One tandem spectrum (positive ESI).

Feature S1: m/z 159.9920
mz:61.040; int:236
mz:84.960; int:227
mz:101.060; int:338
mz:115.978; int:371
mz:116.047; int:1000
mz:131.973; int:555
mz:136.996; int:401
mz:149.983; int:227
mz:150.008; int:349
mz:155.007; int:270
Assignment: Neutral losses: C2H5NO2 to 84.960. RT 0.2 min.

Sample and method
Organism: Homo sapiens
MS platform: Q Exactive
Material: skin swab
Project: Pharm vs Control Skin study
